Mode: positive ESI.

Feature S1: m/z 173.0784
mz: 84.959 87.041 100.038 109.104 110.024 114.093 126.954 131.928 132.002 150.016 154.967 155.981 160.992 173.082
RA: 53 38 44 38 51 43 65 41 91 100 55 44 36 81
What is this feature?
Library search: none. No confident formula. It comes off at 1.6 min.

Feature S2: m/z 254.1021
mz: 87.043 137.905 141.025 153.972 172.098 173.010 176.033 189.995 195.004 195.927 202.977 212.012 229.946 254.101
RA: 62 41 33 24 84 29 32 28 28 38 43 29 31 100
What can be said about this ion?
Best ion formula, uncertain: C10H17NNaO5+. This ion alone may not settle the call. It comes off at 2.2 min.

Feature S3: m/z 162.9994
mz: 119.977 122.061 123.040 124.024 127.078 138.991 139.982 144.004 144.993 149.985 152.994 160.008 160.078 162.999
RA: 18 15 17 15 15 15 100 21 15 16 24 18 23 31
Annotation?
Likely inorganic or metal-containing ion. A better scan would help confirm this. It comes off at 2.6 min.

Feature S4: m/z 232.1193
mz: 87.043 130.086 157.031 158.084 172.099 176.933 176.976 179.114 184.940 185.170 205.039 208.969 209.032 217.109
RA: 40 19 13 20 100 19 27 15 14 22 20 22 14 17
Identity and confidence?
Ion C10H18NO5+, likely [M+H]+ of C10H17NO5; structure open. It comes off at 2.6 min.

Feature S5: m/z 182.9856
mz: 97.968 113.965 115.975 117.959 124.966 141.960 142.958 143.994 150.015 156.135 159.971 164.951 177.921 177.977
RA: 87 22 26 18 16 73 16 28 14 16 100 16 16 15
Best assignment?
Likely inorganic or metal-containing ion. It comes off at 0.8 min.

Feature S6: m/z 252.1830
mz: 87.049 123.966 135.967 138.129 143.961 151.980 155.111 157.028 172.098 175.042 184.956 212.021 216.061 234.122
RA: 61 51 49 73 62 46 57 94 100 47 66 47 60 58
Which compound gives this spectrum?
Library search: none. No confident formula. It comes off at 4.9 min.

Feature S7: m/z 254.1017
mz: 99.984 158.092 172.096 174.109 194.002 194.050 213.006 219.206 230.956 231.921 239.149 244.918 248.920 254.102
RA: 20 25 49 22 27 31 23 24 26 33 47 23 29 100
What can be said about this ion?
Best ion formula, uncertain: C10H17NNaO5+. A better scan would help confirm this. Some main peaks are unassigned, so the spectrum may be mixed. It comes off at 2.5 min.

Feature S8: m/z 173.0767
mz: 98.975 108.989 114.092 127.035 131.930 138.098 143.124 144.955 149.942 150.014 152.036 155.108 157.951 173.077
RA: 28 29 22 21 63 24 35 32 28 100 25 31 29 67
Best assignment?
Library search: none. No confident formula. Mass differences fit C2H6O to 127.035. It comes off at 2.5 min.

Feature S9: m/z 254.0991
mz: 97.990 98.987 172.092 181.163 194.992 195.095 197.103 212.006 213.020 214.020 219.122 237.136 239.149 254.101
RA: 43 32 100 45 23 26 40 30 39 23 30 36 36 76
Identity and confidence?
Best ion formula, uncertain: C10H17NNaO5+. This ion alone may not settle the call. Some main peaks are unassigned, so the spectrum may be mixed. It comes off at 3.2 min.

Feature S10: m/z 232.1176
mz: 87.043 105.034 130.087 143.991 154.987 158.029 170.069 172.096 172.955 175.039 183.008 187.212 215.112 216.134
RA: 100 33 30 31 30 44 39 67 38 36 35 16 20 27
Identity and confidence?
Best ion formula, uncertain: C10H18NO5+. A better scan would help confirm this. Some main peaks are unassigned, so the spectrum may be mixed. It comes off at 4.1 min.

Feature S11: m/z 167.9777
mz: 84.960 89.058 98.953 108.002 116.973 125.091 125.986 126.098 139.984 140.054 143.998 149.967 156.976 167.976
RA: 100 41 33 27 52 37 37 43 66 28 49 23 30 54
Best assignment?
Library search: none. No confident formula. Mass differences fit H2O to 149.967, CO to 139.984. It comes off at 3.5 min.

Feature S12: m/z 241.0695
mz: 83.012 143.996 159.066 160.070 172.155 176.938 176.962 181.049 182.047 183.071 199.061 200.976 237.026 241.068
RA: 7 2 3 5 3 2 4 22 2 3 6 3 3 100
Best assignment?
Tentatively triacetin, CC(=O)OCC(COC(C)=O)OC(C)=O (C9H14O6, [M+Na]+). It comes off at 3.0 min.
Possible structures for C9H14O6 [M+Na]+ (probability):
triacetin, CC(=O)OCC(COC(C)=O)OC(C)=O (57%)
dimethyl 3-acetyloxypentanedioate, COC(=O)CC(CC(=O)OC)OC(C)=O (4%)
3,3-diacetyloxypropyl acetate, CC(=O)OCCC(OC(C)=O)OC(C)=O (4%)
none of these (35%)
Fragment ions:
241.068 = C9H14NaO6+ precursor
199.061 = C9H11O5+ (loss of H3NaO)
159.066 = C7H11O4+ (loss of C2H3NaO2)

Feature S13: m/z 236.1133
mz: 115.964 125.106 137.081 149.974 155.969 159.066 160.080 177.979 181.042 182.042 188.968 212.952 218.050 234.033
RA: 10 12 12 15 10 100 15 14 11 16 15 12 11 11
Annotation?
Best ion formula, uncertain: C9H18NO6+. A better scan would help confirm this. It comes off at 3.0 min.

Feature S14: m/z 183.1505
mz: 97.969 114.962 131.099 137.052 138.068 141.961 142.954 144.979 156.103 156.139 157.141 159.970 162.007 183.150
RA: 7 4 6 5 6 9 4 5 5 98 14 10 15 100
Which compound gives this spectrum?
Ion C10H19N2O+, likely [M+H]+ of C10H18N2O; structure open. A better scan would help confirm this. It comes off at 3.4 min.
Fragment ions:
183.150 = C10H19N2O+ precursor
156.139 = C9H18NO+ (loss of HCN)

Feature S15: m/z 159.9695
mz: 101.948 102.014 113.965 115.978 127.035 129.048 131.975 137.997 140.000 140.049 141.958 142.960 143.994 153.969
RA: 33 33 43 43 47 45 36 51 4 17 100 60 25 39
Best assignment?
Likely inorganic or metal-containing ion. A better scan would help confirm this. It comes off at 1.0 min.

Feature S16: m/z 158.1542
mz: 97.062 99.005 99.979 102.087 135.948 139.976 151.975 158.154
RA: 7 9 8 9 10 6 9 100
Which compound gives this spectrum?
Best ion formula, uncertain: C9H20NO+. A better scan would help confirm this. It comes off at 4.5 min.

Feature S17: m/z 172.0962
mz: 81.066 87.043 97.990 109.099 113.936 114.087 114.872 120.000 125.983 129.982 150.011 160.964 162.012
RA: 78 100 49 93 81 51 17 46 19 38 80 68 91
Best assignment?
Best ion formula, uncertain: C8H14NO3+. A better scan would help confirm this. Some main peaks are unassigned, so the spectrum may be mixed. It comes off at 5.1 min.

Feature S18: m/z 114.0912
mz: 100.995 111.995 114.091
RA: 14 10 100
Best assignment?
Best ion formula, uncertain: C6H12NO+. A better scan would help confirm this. It comes off at 1.4 min.

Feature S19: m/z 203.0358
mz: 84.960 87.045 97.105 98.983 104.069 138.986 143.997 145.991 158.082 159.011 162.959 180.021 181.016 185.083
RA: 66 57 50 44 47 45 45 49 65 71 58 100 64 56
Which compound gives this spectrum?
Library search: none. No confident formula. It comes off at 2.7 min.

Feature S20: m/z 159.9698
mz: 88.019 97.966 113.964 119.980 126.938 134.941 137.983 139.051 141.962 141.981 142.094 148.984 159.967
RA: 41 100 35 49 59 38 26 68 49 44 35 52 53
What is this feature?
Likely inorganic or metal-containing ion. A better scan would help confirm this. It comes off at 2.4 min.

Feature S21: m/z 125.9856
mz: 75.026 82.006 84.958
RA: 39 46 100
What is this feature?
Likely inorganic or metal-containing ion. A better scan would help confirm this. It comes off at 3.8 min.

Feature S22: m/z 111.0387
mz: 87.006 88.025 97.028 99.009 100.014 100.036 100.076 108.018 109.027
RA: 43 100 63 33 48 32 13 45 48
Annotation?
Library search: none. No confident formula. It comes off at 2.2 min.

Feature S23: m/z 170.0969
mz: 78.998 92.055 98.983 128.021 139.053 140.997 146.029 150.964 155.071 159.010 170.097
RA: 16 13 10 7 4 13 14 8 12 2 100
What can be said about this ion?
The ion is C12H12N+. A better scan would help confirm this. It comes off at 5.5 min.

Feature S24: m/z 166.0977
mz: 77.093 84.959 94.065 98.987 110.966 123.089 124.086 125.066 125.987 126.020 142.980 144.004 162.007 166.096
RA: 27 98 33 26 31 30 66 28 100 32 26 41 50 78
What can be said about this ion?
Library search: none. No confident formula. It comes off at 4.8 min.

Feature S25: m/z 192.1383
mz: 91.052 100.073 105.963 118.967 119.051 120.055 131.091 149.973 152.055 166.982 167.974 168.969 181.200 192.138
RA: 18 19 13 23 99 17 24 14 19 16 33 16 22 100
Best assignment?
The ion is C12H18NO+. Some main peaks are unassigned, so the spectrum may be mixed. It comes off at 5.0 min.

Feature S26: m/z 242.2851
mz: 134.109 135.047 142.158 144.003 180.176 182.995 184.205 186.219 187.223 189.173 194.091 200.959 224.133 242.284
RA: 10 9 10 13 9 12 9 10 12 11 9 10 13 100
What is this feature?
The ion is C16H36N+. It comes off at 4.3 min.

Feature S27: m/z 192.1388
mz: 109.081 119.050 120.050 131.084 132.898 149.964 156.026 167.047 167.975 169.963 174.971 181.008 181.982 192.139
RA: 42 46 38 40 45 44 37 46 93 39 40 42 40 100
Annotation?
Best ion formula, uncertain: C12H18NO+. Some main peaks are unassigned, so the spectrum may be mixed. It comes off at 5.5 min.

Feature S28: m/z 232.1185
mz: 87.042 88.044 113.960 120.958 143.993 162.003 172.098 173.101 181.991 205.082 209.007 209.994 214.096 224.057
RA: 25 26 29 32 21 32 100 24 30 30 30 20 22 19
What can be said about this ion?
Best ion formula, uncertain: C10H18NO5+. Some main peaks are unassigned, so the spectrum may be mixed. It comes off at 2.1 min.

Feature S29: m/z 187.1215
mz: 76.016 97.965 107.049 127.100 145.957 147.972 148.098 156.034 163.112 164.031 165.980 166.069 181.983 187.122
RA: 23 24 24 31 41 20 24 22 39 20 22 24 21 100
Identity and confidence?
The ion is C10H16N2Na+. This ion alone may not settle the call. Some main peaks are unassigned, so the spectrum may be mixed. It comes off at 4.4 min.

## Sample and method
Source: Pan troglodytes
Instrument: maXis
Study design: Skin swabs from Hadza people and from chimpanzees, plus environmental items such as repellents, were profiled by untargeted LC-MS/MS. The design compares skin of different body sites and species against control blanks.
Preparation in this study: Skin swabs extracted; C18 reversed-phase LC-MS/MS, positive mode, maXis qTOF.
Method: C18 reversed-phase, positive mode, maXis
Material: skin swab
Dataset: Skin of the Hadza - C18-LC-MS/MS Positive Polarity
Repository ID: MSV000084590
